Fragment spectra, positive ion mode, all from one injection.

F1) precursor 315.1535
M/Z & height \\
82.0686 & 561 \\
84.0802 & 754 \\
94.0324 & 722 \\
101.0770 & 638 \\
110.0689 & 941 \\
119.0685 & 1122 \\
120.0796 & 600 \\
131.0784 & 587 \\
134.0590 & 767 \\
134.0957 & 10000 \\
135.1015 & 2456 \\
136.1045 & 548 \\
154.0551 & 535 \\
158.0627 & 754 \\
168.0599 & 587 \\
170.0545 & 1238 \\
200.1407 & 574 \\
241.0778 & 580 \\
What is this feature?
Small ions: 84.0802 C5H10N+. Formula: undetermined. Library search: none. RT 2.8 min.

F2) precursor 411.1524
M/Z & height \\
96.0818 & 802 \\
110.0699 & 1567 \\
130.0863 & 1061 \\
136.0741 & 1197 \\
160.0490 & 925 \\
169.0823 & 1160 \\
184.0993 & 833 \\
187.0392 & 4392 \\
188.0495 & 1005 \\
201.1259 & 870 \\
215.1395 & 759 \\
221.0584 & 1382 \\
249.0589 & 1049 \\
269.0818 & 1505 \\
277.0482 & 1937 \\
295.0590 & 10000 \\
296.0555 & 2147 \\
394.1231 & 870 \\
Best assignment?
Ranked ion formulas (unconfirmed): C22H23N2O6+, score 0.83. Top candidate: [M+H]+ of C22H22N2O6. Assuming C22H23N2O6+: fragments: 296.0555 C16H10NO5+, 295.0590 C17H11O5+, 277.0482 C17H9O4+, 269.0818 C16H13O4+, 221.0584 C15H9O2+, 201.1259 C14H17O+, 187.0392 C11H7O3+, 169.0823 C4H13N2O5+, 136.0741 C8H10NO+, 130.0863 C6H12NO2+, 96.0818 C6H10N+. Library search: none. RT 3.0 min.

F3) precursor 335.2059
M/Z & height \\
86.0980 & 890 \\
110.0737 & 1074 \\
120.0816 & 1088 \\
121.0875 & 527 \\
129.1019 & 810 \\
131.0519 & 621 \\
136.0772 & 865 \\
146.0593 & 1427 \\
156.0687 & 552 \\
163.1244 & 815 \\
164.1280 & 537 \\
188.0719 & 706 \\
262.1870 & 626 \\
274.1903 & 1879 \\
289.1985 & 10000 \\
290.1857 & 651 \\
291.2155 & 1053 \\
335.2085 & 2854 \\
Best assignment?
Mass differences fit CO2 to 291.2155. Small ions: 164.1280 C7H18NO3+, 120.0816 C8H10N+. Formula: undetermined. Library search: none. RT 3.1 min.

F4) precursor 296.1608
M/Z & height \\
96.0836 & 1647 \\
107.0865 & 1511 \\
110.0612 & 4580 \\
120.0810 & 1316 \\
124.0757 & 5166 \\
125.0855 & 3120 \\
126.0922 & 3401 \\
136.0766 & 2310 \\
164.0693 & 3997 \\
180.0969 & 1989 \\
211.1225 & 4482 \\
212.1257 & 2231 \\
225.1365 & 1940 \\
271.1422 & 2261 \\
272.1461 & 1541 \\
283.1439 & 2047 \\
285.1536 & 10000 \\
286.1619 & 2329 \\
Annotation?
Small ions: 136.0766 C8H10NO+, 126.0922 C7H12NO+, 120.0810 C8H10N+, 110.0612 C6H8NO+, 107.0865 C8H11+. Formula: undetermined. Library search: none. RT 4.4 min.

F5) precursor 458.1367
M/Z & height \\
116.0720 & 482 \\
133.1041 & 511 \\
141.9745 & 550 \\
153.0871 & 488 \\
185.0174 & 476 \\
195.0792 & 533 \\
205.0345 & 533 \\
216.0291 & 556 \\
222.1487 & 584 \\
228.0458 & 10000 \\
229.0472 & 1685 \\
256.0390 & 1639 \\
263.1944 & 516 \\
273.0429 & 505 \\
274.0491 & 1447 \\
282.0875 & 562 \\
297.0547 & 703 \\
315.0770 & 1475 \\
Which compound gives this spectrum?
Ranked ion formulas (unconfirmed): C18H24N3O11+, score 0.21; C22H24N3O6S+, score 0.12. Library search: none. RT 4.8 min.

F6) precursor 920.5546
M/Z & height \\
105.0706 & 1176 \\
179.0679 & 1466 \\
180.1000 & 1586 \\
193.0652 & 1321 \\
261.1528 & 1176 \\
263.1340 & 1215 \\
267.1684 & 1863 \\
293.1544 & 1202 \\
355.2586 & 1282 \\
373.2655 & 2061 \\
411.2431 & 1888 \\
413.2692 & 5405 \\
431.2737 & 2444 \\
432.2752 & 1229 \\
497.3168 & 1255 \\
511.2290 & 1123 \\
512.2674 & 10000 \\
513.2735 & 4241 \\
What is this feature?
Small ions: 105.0706 C8H9+. Formula: undetermined. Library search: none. RT 5.0 min.

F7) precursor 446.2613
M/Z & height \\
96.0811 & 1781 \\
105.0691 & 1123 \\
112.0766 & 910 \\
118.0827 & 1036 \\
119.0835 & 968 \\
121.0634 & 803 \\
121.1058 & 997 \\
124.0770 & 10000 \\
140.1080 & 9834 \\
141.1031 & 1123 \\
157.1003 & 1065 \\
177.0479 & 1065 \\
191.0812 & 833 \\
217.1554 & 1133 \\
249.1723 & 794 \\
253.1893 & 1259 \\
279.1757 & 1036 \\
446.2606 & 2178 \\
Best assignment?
Small ions: 141.1031 C7H13N2O+, 140.1080 C8H14NO+, 124.0770 C7H10NO+, 112.0766 C6H10NO+, 96.0811 C6H10N+. Formula: undetermined. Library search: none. RT 5.1 min.

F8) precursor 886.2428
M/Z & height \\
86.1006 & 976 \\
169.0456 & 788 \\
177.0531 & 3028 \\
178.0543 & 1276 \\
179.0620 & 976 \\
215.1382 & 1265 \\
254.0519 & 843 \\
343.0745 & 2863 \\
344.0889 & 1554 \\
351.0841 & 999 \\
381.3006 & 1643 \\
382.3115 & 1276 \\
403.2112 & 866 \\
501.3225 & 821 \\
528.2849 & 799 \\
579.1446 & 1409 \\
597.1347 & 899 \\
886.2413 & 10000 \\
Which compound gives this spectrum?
[M+Na]+ of C40H46O21; a weak lead is COc1cc(C=CC(=O)OCC2OC(COC(C)=O)(OC3OC(COC(C)=O)C(OC(C)=O)C(O)C3OC(C)=O)C(OC(=O)C=Cc3ccc(O)c(OC)c3)C2O)ccc1O or something close to it. What was isolated is the M+1 isotope of that ion. Estimated probability 0.52. RT 5.3 min.

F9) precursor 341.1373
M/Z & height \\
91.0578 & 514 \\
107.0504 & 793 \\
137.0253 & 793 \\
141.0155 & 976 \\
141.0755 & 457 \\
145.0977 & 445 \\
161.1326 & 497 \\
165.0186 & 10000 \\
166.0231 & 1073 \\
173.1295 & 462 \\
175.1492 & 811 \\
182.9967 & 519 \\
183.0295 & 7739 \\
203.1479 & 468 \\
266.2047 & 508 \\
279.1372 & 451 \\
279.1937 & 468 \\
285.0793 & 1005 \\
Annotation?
C20H21O5+; most likely C20H20O5 as [M+H]+. No structure assigned. A better scan would help confirm this. Estimated probability 0.76. RT 5.9 min.
Assigned peaks: m/z 279.1372 C19H19O2+ loss of CH2O3; m/z 183.0295 C8H7O5+; m/z 165.0186 C8H5O4+; m/z 161.1326 C12H17+; m/z 107.0504 C7H7O+
Structure candidates for C20H20O5 [M+H]+, most likely first: 9% CC(C)=CCc1c(O)cc2c(c1O)C(=O)CC(c1cccc(O)c1)O2; 5% CC(C)=CCc1c(O)cc2c(c1O)C(=O)CC(c1ccccc1O)O2; 3% 8-Prenylnaringenin, CC(C)=CCc1c(O)cc(O)c2c1OC(c1ccc(O)cc1)CC2=O; 3% 6-Prenylnaringenin, CC(C)=CCc1c(O)cc2c(c1O)C(=O)CC(c1ccc(O)cc1)O2; 80% something else

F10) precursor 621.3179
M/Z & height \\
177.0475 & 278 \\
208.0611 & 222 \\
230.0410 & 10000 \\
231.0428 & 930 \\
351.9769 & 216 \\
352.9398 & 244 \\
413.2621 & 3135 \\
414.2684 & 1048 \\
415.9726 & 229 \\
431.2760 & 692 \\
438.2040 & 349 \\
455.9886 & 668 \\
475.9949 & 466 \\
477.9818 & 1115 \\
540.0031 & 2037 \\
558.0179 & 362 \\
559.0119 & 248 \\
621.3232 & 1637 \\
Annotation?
Tentative composition C31H50NaO11+. Estimated probability 0.57. RT 6.0 min.
Assigned peaks: m/z 621.3232 C31H50NaO11+ precursor; m/z 413.2621 C24H38NaO4+

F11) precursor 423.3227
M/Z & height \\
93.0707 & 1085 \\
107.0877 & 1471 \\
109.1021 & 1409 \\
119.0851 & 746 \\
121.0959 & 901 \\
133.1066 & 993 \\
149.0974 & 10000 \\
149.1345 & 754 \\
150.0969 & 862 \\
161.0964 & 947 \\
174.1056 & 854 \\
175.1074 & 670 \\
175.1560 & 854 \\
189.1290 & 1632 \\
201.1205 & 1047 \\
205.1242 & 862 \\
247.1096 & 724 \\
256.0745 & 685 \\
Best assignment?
Small ions: 121.0959 C4H13N2O2+, 109.1021 C8H13+, 93.0707 C7H9+. Formula: undetermined. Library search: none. RT 6.3 min.

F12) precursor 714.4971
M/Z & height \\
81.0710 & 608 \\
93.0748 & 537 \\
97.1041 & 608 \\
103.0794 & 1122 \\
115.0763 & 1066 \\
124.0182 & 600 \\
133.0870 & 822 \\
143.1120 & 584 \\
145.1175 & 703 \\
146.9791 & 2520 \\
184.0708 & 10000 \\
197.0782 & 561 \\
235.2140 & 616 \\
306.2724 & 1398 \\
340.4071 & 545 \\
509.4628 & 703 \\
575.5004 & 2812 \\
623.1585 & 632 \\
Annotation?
Tentative composition C39H73NO8P+. A better scan would help confirm this. RT 8.6 min.

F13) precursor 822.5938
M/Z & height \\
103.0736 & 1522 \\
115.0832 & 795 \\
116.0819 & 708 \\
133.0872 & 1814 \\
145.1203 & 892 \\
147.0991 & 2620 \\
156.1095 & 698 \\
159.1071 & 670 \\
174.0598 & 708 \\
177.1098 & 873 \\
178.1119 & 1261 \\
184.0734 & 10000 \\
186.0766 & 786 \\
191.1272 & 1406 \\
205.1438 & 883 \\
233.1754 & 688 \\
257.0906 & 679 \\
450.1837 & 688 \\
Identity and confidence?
Tentative composition C47H85NO8P+. Estimated probability 0.74. RT 9.2 min.
Assigned peaks: m/z 233.1754 C12H25O4+; m/z 205.1438 C10H21O4+; m/z 191.1272 C9H19O4+; m/z 184.0734 C5H15NO4P+

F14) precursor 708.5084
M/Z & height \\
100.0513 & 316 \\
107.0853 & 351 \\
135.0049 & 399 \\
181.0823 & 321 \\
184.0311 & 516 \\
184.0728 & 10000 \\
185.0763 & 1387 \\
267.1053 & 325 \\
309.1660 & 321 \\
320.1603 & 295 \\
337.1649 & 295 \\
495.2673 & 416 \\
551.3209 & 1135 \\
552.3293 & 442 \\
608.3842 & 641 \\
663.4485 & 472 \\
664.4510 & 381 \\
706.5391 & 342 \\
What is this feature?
Tentative composition C37H75NO9P+. A better scan would help confirm this. Estimated probability 0.51. RT 13.1 min.
Assigned peaks: m/z 552.3293 C26H51NO9P+; m/z 495.2673 C23H44O9P+; m/z 184.0728 C5H15NO4P+

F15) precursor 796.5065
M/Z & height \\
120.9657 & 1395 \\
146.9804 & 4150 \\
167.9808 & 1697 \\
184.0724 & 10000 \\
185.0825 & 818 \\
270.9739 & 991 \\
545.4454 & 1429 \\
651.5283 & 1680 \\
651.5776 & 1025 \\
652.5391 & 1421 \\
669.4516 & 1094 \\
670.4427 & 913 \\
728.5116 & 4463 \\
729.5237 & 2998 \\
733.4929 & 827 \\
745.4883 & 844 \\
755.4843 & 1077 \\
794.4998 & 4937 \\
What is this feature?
Formula: undetermined. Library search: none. RT 13.1 min.

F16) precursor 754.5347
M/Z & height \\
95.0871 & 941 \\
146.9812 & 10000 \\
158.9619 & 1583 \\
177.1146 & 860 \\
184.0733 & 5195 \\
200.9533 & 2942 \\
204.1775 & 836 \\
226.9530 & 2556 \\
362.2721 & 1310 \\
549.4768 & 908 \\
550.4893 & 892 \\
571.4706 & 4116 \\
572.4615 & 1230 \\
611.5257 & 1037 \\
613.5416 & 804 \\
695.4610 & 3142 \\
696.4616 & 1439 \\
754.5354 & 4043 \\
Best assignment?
Tentative composition C42H77NO8P+. RT 13.2 min.

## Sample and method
Organism: Mus musculus
Mass spectrometer: maXis 4G
Preparation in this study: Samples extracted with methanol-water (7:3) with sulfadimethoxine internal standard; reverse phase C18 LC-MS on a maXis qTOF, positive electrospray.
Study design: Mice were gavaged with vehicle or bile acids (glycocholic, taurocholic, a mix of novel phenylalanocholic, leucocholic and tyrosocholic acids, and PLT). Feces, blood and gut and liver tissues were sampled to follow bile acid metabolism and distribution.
Material: feces
Extract: methanol-water (7:3)
Treatment: glycocholic acid gavage
Data set: Bile acids gavage experiment
